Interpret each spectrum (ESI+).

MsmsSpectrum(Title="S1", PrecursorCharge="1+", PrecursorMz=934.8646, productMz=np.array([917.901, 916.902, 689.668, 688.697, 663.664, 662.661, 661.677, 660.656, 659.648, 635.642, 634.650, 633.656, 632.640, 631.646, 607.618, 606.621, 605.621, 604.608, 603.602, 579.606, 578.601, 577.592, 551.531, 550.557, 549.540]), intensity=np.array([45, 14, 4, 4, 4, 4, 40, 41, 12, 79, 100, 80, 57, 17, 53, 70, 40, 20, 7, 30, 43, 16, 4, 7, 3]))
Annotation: Best ion formula, uncertain: C59H114NO6+. What was isolated is the M+2 isotope of that ion. Eluted at 72.6 min.

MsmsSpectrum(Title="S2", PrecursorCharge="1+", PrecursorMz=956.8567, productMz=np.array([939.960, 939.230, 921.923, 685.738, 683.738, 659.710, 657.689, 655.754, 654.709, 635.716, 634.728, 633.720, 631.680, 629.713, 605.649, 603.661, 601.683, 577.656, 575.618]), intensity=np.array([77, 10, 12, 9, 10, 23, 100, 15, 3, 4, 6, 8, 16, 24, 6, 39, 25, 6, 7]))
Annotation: Best ion formula, uncertain: C61H114NO6+. Eluted at 72.1 min.

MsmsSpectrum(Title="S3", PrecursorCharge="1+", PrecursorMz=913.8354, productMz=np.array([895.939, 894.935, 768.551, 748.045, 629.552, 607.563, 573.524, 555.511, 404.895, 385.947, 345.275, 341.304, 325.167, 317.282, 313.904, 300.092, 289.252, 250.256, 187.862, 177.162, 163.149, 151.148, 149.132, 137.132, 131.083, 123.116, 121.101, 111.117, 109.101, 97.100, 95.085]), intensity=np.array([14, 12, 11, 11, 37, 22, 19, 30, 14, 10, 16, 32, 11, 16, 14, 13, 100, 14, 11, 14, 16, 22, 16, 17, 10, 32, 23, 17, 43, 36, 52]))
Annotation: Low-mass fragments fit 151.148 C11H19+, 149.132 C11H17+, 137.132 C10H17+, 123.116 C9H15+, 121.101 C9H13+, 111.117 C8H15+, 109.101 C8H13+, 95.085 C7H11+. No formula scored well. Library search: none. Eluted at 72.2 min.

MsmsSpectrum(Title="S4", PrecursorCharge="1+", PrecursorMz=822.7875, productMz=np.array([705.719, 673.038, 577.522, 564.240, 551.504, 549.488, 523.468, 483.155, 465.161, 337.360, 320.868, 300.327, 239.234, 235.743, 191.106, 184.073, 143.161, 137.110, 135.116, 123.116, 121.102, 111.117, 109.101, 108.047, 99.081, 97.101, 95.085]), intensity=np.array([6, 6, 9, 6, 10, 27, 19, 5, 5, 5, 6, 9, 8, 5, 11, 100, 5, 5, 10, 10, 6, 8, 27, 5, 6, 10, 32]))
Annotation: Low-mass fragments fit 135.116 C10H15+, 123.116 C9H15+, 111.117 C8H15+, 109.101 C8H13+, 99.081 C6H11O+, 97.101 C7H13+, 95.085 C7H11+. No formula scored well. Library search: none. Eluted at 72.1 min.

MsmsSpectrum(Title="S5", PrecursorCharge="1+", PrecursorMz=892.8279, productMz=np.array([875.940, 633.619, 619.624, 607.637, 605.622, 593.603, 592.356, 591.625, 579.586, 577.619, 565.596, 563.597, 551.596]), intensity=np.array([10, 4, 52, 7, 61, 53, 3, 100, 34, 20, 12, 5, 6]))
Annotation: Ion formula C56H110NO6+; adduct and structure open. A better scan would help confirm this. Eluted at 72.3 min.

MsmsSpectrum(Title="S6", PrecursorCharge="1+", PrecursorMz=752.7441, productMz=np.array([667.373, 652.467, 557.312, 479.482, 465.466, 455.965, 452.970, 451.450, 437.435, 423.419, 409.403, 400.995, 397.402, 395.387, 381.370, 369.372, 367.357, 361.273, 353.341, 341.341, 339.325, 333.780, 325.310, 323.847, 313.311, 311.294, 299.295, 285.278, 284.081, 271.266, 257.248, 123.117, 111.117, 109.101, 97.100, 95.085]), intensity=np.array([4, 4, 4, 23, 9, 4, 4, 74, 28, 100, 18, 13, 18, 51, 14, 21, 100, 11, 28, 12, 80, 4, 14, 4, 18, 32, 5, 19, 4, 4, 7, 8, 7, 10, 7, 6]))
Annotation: Best ion formula, uncertain: C48H98NO4+. Confidence 0.70. Eluted at 72.5 min.
Assigned peaks: 479.482 = C32H63O2+; 465.466 = C31H61O2+; 451.450 = C30H59O2+; 437.435 = C29H57O2+; 423.419 = C28H55O2+; 409.403 = C27H53O2+; 397.402 = C26H53O2+; 395.387 = C26H51O2+; 369.372 = C24H49O2+; 367.357 = C24H47O2+; 353.341 = C23H45O2+; 341.341 = C22H45O2+; 339.325 = C22H43O2+; 325.310 = C21H41O2+; 313.311 = C20H41O2+; 311.294 = C20H39O2+; 299.295 = C19H39O2+; 285.278 = C18H37O2+; 257.248 = C16H33O2+; 123.117 = C9H15+; 111.117 = C8H15+; 109.101 = C8H13+; 97.100 = C7H13+; 95.085 = C7H11+

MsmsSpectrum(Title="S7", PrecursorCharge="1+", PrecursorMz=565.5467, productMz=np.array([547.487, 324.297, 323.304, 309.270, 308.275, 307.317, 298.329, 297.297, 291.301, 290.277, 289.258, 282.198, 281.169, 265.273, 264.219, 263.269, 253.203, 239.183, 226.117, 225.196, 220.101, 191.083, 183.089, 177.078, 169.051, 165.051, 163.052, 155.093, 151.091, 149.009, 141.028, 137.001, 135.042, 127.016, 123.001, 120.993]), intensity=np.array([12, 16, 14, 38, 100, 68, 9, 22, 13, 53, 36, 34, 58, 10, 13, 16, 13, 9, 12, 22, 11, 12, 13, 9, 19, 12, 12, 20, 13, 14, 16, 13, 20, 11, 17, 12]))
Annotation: Low-mass fragments fit 169.051 C9H5N4+, 155.093 C6H11N4O+. No formula scored well. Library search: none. Eluted at 72.4 min.

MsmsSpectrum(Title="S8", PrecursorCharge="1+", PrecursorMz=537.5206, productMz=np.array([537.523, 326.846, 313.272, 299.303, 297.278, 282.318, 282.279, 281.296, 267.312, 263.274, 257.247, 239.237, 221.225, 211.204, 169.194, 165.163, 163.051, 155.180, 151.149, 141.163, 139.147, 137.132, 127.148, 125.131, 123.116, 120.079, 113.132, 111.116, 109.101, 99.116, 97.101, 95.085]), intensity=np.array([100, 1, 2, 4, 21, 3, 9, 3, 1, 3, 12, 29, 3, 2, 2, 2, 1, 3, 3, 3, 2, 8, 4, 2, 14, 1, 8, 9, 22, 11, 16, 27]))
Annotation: Formula candidates: C35H69O3+, score 0.83. The first would be C35H68O3 as [M+H]+. Assuming C35H69O3+: fragments: 313.272 C19H37O3+, 297.278 C19H37O2+, 263.274 C19H35+, 257.247 C16H33O2+, 239.237 C16H31O+, 169.194 C12H25+, 165.163 C12H21+, 155.180 C11H23+, 141.163 C10H21+, 137.132 C10H17+, 127.148 C9H19+, 123.116 C9H15+, 113.132 C8H17+, 111.116 C8H15+, 109.101 C8H13+, 99.116 C7H15+, 97.101 C7H13+, 95.085 C7H11+. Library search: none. Eluted at 72.4 min.

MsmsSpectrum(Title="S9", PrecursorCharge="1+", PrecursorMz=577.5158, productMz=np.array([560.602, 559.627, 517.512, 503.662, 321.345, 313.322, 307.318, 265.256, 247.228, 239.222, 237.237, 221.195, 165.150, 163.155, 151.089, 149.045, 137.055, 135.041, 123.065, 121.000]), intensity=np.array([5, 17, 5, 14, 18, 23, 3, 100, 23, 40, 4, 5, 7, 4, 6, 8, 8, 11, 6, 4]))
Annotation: Best ion formula, uncertain: C37H69O4+. A better scan would help confirm this. Eluted at 72.6 min.

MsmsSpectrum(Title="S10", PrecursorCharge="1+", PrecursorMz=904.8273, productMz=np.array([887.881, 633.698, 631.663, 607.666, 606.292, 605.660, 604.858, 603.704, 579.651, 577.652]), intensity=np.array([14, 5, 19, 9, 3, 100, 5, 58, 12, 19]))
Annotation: Best ion formula, uncertain: C57H110NO6+. Confidence 0.74. Eluted at 72.3 min.
Assigned peaks: 605.660 = C42H85O+

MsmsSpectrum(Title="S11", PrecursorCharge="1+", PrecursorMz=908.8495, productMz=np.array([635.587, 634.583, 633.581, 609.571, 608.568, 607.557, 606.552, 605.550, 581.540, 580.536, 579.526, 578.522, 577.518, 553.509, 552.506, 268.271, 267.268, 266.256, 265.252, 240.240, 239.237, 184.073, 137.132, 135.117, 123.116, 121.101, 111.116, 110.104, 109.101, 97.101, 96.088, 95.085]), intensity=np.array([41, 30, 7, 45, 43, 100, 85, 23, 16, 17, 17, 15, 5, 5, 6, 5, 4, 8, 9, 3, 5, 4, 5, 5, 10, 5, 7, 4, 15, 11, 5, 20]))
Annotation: Ion formula C57H112NO6+; adduct and structure open. What was isolated is the M+2 isotope of that ion. Eluted at 72.6 min.

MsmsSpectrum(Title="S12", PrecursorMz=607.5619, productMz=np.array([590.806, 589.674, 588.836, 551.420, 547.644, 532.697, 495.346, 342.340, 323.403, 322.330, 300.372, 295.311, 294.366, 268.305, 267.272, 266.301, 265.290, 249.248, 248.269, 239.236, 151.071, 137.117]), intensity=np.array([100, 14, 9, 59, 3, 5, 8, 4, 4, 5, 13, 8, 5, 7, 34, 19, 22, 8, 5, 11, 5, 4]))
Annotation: Ion formula C39H75O4+; adduct and structure open. A better scan would help confirm this. Eluted at 72.7 min.

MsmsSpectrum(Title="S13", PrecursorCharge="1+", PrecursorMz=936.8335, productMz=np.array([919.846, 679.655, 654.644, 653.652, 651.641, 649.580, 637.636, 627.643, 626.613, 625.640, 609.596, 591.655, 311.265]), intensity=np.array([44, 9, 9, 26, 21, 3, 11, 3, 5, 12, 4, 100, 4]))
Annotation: Best ion formula, uncertain: C61H110NO5+. A better scan would help confirm this. Eluted at 72.1 min.

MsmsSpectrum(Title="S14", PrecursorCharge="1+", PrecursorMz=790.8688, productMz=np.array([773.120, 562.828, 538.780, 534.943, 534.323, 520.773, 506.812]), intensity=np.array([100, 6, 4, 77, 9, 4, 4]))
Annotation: Best ion formula, uncertain: C54H112NO+. A better scan would help confirm this. Eluted at 72.6 min.

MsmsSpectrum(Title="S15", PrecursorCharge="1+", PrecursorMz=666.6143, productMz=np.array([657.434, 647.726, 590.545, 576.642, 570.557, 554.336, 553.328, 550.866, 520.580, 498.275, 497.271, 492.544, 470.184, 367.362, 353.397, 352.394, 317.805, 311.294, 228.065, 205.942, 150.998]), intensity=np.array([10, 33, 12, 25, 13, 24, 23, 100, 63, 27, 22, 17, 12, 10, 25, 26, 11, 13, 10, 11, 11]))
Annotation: Ion formula C45H80NO2+; adduct and structure open. A better scan would help confirm this. Eluted at 72.7 min.

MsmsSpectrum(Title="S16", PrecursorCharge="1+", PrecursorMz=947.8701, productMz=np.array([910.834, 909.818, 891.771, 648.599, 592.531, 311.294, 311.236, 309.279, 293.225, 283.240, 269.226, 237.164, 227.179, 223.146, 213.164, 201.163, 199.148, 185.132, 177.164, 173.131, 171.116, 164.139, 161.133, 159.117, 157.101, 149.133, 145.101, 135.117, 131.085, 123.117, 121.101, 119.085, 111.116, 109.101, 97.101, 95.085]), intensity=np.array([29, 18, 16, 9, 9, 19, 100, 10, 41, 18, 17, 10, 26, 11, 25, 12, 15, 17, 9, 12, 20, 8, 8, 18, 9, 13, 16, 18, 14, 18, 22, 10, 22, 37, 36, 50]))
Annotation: Best ion formula, uncertain: C59H115N2O6+. Another ion of the same compound would help confirm this. Confidence 0.77. Eluted at 72.7 min.
Assigned peaks: 592.531 = C37H70NO4+; 311.294 = C20H39O2+; 311.236 = C22H31O+; 309.279 = C20H37O2+; 269.226 = C20H29+; 237.164 = C18H21+; 227.179 = C17H23+; 213.164 = C16H21+; 199.148 = C15H19+; 185.132 = C14H17+; 177.164 = C13H21+; 171.116 = C13H15+; 161.133 = C12H17+; 159.117 = C12H15+; 157.101 = C12H13+; 149.133 = C11H17+; 145.101 = C11H13+; 135.117 = C10H15+; 131.085 = C10H11+; 123.117 = C9H15+; 121.101 = C9H13+; 119.085 = C9H11+; 111.116 = C8H15+; 109.101 = C8H13+; 97.101 = C7H13+; 95.085 = C7H11+

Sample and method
Source: Homo sapiens
Acquired on: LTQ Orbitrap Velos
Study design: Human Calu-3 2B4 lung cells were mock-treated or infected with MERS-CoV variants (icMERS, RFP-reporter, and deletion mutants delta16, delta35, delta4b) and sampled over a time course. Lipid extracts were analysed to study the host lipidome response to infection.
Material: Calu-3 2B4 cells
Method: lipidomics, positive mode
Treatment: MERS-CoV delta35 mutant infection
Time: 18 hours
Dataset: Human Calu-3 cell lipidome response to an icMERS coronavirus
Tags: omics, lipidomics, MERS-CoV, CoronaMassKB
